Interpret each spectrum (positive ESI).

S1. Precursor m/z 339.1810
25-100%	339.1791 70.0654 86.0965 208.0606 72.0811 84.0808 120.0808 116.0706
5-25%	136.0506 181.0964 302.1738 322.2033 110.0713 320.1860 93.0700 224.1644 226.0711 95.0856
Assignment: Small ions: 86.0965 C5H12N+, 72.0811 C4H10N+, 70.0654 C4H8N+. No formula scored well. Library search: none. RT 2.5 min.

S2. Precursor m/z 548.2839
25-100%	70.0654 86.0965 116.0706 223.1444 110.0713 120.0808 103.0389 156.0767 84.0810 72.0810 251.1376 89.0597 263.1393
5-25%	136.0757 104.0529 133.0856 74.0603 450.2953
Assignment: Small ions: 116.0706 C5H10NO2+, 86.0965 C5H12N+, 70.0654 C4H8N+. No formula scored well. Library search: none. RT 2.5 min.

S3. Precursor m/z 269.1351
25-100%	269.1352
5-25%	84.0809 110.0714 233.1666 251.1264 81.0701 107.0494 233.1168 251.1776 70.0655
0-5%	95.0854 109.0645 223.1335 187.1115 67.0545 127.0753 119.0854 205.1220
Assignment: Small ions: 95.0854 C7H11+, 81.0701 C6H9+, 70.0655 C4H8N+. No formula scored well. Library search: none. RT 2.5 min.

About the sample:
Organism: Mus musculus
MS platform: Q Exactive
Preparation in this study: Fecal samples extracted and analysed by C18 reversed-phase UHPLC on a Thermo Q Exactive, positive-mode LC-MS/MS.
This injection: medium: regular chow diet; strain: C57BL/6N; method: C18 RP UHPLC, Q Exactive, positive mode; treatment: control (no sleep disruption); latitude and longitude as deposited: 42.06 N, 87.67 W; time: before sleep disruption; material: feces
Dataset: ONR MouseStudy
